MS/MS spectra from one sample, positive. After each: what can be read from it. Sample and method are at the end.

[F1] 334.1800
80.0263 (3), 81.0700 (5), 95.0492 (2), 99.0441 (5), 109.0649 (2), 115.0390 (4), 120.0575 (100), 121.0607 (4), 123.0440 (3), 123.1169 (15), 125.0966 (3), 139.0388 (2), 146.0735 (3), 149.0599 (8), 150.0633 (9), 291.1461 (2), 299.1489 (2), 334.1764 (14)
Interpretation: Ion formula probably C14H28N3O4S+. The call may need more than this one scan. It comes off at 2.0 min.
Peaks: 81.0700 C6H9+ | 99.0441 C5H7O2+ | 115.0390 C5H7O3+ | 120.0575 C8H8O+• | 123.1169 C9H15+ | 149.0599 C9H9O2+ (loss of C5H19N3O2S) | 334.1764 C14H28N3O4S+ precursor
Candidates for C14H27N3O4S [M+H]+, with the chance of each: Met-Leu-Ala, CSCCC(N)C(=O)NC(CC(C)C)C(=O)NC(C)C(=O)O (0.06) | Met-Ile-Ala, CCC(C)C(NC(=O)C(N)CCSC)C(=O)NC(C)C(=O)O (0.04) | none of these (0.90)

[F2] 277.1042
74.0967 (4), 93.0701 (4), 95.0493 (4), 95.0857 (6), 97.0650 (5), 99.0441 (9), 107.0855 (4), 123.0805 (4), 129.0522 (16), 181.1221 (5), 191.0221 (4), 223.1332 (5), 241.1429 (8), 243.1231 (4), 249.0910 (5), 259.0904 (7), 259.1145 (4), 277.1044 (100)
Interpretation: Likely formula C13H18O5 ([M+Na]+, ion C13H18NaO5+). It comes off at 2.0 min.
Peaks: 93.0701 C7H9+ (loss of C6H9NaO5) | 95.0493 C6H7O+ (loss of C7H11NaO4) | 95.0857 C7H11+ (loss of C6H7NaO5) | 97.0650 C6H9O+ (loss of C7H9NaO4) | 99.0441 C5H7O2+ (loss of C8H11NaO3) | 107.0855 C8H11+ (loss of C5H7NaO5) | 123.0805 C8H11O+ (loss of C5H7NaO4) | 129.0522 C4H10NaO3+ (loss of C9H8O2) | 181.1221 C11H17O2+ (loss of C2HNaO3) | 277.1044 C13H18NaO5+ precursor

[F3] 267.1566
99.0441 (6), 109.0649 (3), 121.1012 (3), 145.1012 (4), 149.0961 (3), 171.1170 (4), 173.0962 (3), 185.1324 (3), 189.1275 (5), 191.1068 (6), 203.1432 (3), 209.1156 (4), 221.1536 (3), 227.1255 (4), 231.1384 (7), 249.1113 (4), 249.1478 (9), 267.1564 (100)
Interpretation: Ion formula probably C13H24NaO4+. A better scan would help confirm this. It comes off at 2.0 min.
Peaks: 99.0441 C5H7O2+ (loss of C8H17NaO2) | 109.0649 C7H9O+ (loss of C6H15NaO3) | 121.1012 C9H13+ (loss of C4H11NaO4) | 145.1012 C11H13+ (loss of C2H11NaO4) | 149.0961 C10H13O+ (loss of C3H11NaO3) | 171.1170 C13H15+ (loss of H9NaO4) | 189.1275 C13H17O+ (loss of H7NaO3) | 209.1156 C10H18NaO3+ (loss of C3H6O) | 227.1255 C10H20NaO4+ (loss of C3H4) | 267.1564 C13H24NaO4+ precursor

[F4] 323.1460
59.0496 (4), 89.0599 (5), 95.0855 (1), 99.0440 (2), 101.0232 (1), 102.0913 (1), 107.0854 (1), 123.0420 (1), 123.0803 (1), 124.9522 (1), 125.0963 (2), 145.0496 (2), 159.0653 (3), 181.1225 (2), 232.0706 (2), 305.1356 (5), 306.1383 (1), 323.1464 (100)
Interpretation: Likely formula C15H24O6 ([M+Na]+, ion C15H24NaO6+). It comes off at 2.0 min.
Peaks: 59.0496 C3H7O+ | 89.0599 C4H9O2+ | 95.0855 C7H11+ | 99.0440 C5H7O2+ | 101.0232 C4H5O3+ | 107.0854 C8H11+ | 123.0420 C5H8NaO2+ | 123.0803 C8H11O+ | 125.0963 C8H13O+ (loss of C7H11NaO5) | 145.0496 C6H9O4+ (loss of C9H15NaO2) | 159.0653 C7H11O4+ (loss of C8H13NaO2) | 181.1225 C11H17O2+ (loss of C4H7NaO4) | 305.1356 C15H22NaO5+ (loss of H2O) | 323.1464 C15H24NaO6+ precursor

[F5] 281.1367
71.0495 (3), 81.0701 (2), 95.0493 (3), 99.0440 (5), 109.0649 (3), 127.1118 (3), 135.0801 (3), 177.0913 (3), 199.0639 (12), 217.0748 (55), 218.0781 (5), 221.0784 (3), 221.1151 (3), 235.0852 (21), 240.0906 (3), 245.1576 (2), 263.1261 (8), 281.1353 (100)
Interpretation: Ion formula probably C13H22NaO5+. A better scan would help confirm this. It comes off at 2.1 min.

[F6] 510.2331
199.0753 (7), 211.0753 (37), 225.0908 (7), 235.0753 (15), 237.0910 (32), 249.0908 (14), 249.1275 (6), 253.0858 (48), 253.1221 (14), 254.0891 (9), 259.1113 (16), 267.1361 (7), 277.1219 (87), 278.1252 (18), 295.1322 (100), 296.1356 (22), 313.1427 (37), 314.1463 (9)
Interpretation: Likely formula C25H32O10 ([M+NH4]+, ion C25H36NO10+). It comes off at 2.1 min.
Peaks: 199.0753 C13H11O2+ | 211.0753 C14H11O2+ | 225.0908 C15H13O2+ | 235.0753 C16H11O2+ | 237.0910 C16H13O2+ | 249.0908 C17H13O2+ | 249.1275 C18H17O+ | 253.0858 C16H13O3+ | 253.1221 C17H17O2+ | 259.1113 C19H15O+ | 277.1219 C19H17O2+ | 313.1427 C19H21O4+ (loss of C6H15NO6)

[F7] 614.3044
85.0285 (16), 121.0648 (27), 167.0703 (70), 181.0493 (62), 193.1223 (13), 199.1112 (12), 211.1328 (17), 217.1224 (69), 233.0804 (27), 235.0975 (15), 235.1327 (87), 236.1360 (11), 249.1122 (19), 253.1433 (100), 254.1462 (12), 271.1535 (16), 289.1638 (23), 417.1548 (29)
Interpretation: Tentatively CC(CC=CCC(C)C(CC(=O)O)OC1OC(COC2OC(C)C(O)C(O)C2O)C(O)C(O)C1O)C(O)CC(=O)O or a related isomer (C26H44O15, [M+NH4]+). It comes off at 2.1 min.
Peaks: 85.0285 C4H5O2+ | 121.0648 C8H9O+ | 167.0703 C9H11O3+ | 181.0493 C9H9O4+ | 193.1223 C12H17O2+ | 199.1112 C14H15O+ | 211.1328 C12H19O3+ | 217.1224 C14H17O2+ | 233.0804 C13H13O4+ | 235.0975 C13H15O4+ | 235.1327 C14H19O3+ | 249.1122 C14H17O4+ | 253.1433 C14H21O4+ | 271.1535 C14H23O5+ | 289.1638 C14H25O6+
Candidates for C26H44O15 [M+NH4]+, with the chance of each: CC(CC=CCC(C)C(CC(=O)O)OC1OC(COC2OC(C)C(O)C(O)C2O)C(O)C(O)C1O)C(O)CC(=O)O (0.12) | none of these (0.88)

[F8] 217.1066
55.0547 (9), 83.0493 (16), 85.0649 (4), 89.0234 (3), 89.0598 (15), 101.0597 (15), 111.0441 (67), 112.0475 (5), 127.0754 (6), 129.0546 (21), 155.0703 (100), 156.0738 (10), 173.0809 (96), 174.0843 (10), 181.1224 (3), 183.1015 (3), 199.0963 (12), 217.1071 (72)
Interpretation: [M+H]+ of C10H16O5; best candidate, uncertain: Lactone G (AA-DEG), O=C1CCCCC(=O)OCCOCCO1. It comes off at 2.1 min.
Peaks: 55.0547 C4H7+ (loss of C6H10O5) | 83.0493 C5H7O+ (loss of C5H10O4) | 89.0598 C4H9O2+ (loss of C6H8O3) | 101.0597 C5H9O2+ (loss of C5H8O3) | 111.0441 C6H7O2+ (loss of C4H10O3) | 127.0754 C7H11O2+ (loss of C3H6O3) | 129.0546 C6H9O3+ (loss of C4H8O2) | 155.0703 C8H11O3+ (loss of C2H6O2) | 173.0809 C8H13O4+ (loss of C2H4O) | 199.0963 C10H15O4+ (loss of H2O) | 217.1071 C10H17O5+ precursor
Candidates for C10H16O5 [M+H]+, with the chance of each: Lactone G (AA-DEG), O=C1CCCCC(=O)OCCOCCO1 (0.63) | none of these (0.37)

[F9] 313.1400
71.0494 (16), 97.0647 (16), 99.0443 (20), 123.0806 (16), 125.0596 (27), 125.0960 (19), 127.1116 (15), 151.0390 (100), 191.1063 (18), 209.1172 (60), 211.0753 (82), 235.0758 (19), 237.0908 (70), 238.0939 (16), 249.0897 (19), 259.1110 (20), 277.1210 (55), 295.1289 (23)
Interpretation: Precursor loses H2O to 295.1289. Low-mass fragments fit 123.0806 C8H11O+, 99.0443 C5H7O2+, 97.0647 C6H9O+, 71.0494 C4H7O+. Formula: undetermined. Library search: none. It comes off at 2.1 min.

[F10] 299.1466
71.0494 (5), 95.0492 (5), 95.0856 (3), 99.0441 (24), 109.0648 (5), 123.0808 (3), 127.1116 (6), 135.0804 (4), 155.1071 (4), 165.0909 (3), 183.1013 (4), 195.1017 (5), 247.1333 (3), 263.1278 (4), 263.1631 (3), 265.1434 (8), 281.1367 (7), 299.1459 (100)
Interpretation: Ion formula probably C13H24NaO6+. This ion alone may not settle the call. It comes off at 2.1 min.
Peaks: 71.0494 C4H7O+ | 95.0492 C6H7O+ | 95.0856 C7H11+ | 99.0441 C5H7O2+ | 109.0648 C7H9O+ (loss of C6H15NaO5) | 123.0808 C8H11O+ (loss of C5H13NaO5) | 127.1116 C8H15O+ (loss of C5H9NaO5) | 135.0804 C9H11O+ (loss of C4H13NaO5) | 155.1071 C9H15O2+ (loss of C4H9NaO4) | 165.0909 C10H13O2+ (loss of C3H11NaO4) | 183.1013 C10H15O3+ (loss of C3H9NaO3) | 195.1017 C11H15O3+ (loss of C2H9NaO3) | 281.1367 C13H22NaO5+ (loss of H2O) | 299.1459 C13H24NaO6+ precursor

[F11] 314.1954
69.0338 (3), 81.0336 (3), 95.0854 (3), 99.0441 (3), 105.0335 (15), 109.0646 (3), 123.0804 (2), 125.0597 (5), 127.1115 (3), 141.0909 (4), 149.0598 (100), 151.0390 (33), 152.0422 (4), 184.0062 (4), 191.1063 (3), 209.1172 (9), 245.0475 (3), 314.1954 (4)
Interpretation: Ion formula probably C16H28NO5+. It comes off at 2.1 min.
Peaks: 105.0335 C7H5O+ | 125.0597 C7H9O2+ (loss of C9H19NO3) | 141.0909 C8H13O2+ (loss of C8H15NO3) | 149.0598 C9H9O2+ (loss of C7H19NO3) | 151.0390 C8H7O3+ (loss of C8H21NO2) | 209.1172 C12H17O3+ (loss of C4H11NO2) | 314.1954 C16H28NO5+ precursor
Candidates for C16H24O5 [M+NH4]+, with the chance of each: 2-[2-(2-propan-2-yloxyethoxy)ethoxy]ethyl benzoate, CC(C)OCCOCCOCCOC(=O)c1ccccc1 (0.08) | 2-[2-(2-propoxyethoxy)ethoxy]ethyl benzoate, CCCOCCOCCOCCOC(=O)c1ccccc1 (in silico) (0.03) | none of these (0.89)

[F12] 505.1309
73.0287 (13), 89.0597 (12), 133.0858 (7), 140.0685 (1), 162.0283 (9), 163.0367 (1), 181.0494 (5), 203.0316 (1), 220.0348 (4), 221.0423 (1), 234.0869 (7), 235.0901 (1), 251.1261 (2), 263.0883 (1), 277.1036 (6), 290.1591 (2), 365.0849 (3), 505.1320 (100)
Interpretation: Tentatively 4-Hydroxy-2-methoxyphenol 1-O-(6-O-syringoyl)glucoside, COc1cc(O)ccc1OC1OC(COC(=O)c2cc(OC)c(O)c(OC)c2)C(O)C(O)C1O or a related isomer (C22H26O12, [M+Na]+). Class: Tannins. It comes off at 2.1 min.
Peaks: 73.0287 C3H5O2+ | 89.0597 C4H9O2+ | 133.0858 C6H13O3+ | 162.0283 C7H7NaO3+• | 163.0367 C7H8NaO3+ | 181.0494 C9H9O4+ | 203.0316 C9H8NaO4+ | 220.0348 C9H9NaO5+• | 221.0423 C9H10NaO5+ | 234.0869 C11H15NaO4+• | 251.1261 C12H20NaO4+ | 263.0883 C12H16NaO5+ | 277.1036 C13H18NaO5+ | 365.0849 C15H18NaO9+ (loss of C7H8O3) | 505.1320 C22H26NaO12+ precursor
Candidates for C22H26O12 [M+Na]+, with the chance of each: 4-Hydroxy-2-methoxyphenol 1-O-(6-O-syringoyl)glucoside, COc1cc(O)ccc1OC1OC(COC(=O)c2cc(OC)c(O)c(OC)c2)C(O)C(O)C1O (0.18) | COc1cc(OC2OC(COC(=O)c3cc(OC)c(O)c(OC)c3)C(O)C(O)C2O)ccc1O (0.12) | none of these (0.70)

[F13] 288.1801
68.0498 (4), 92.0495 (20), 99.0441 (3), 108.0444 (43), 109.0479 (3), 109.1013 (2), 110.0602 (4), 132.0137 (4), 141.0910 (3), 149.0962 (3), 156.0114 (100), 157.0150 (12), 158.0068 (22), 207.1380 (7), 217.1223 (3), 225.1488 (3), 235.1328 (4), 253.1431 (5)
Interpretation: Composition C14H26NO5+; not identified further. A better scan would help confirm this. It comes off at 2.1 min.

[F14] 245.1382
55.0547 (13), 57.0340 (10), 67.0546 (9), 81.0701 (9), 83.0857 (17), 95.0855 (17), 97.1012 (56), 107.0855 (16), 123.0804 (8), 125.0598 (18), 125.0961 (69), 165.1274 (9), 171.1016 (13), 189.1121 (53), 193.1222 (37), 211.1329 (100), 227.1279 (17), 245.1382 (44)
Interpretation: Composition C12H21O5+; not identified further. It comes off at 2.2 min.
Peaks: 55.0547 C4H7+ (loss of C8H14O5) | 57.0340 C3H5O+ (loss of C9H16O4) | 67.0546 C5H7+ (loss of C7H14O5) | 81.0701 C6H9+ (loss of C6H12O5) | 83.0857 C6H11+ (loss of C6H10O5) | 95.0855 C7H11+ (loss of C5H10O5) | 97.1012 C7H13+ (loss of C5H8O5) | 107.0855 C8H11+ (loss of C4H10O5) | 123.0804 C8H11O+ (loss of C4H10O4) | 125.0598 C7H9O2+ (loss of C5H12O3) | 125.0961 C8H13O+ (loss of C4H8O4) | 165.1274 C11H17O+ (loss of CH4O4) | 171.1016 C9H15O3+ (loss of C3H6O2) | 189.1121 C9H17O4+ (loss of C3H4O) | 227.1279 C12H19O4+ (loss of H2O) | 245.1382 C12H21O5+ precursor

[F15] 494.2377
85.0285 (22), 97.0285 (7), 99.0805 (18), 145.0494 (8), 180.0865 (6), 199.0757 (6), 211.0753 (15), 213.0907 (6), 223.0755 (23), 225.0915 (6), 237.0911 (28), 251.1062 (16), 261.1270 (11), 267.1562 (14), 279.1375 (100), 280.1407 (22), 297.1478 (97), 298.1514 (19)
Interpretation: Likely formula C25H32O9 ([M+NH4]+, ion C25H36NO9+). It comes off at 2.2 min.
Peaks: 85.0285 C4H5O2+ | 97.0285 C5H5O2+ | 99.0805 C6H11O+ | 145.0494 C6H9O4+ | 180.0865 C6H14NO5+ | 199.0757 C13H11O2+ | 211.0753 C14H11O2+ | 213.0907 C14H13O2+ | 223.0755 C15H11O2+ | 225.0915 C15H13O2+ | 237.0911 C16H13O2+ | 251.1062 C17H15O2+ | 261.1270 C19H17O+ | 297.1478 C19H21O3+ (loss of C6H15NO6)

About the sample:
Organism: Homo sapiens
MS platform: Q Exactive
Sample: time: day 4; extract: ethanol-water (9:1); material: arm skin swab; method: C18 reverse phase, positive ESI, Q Exactive
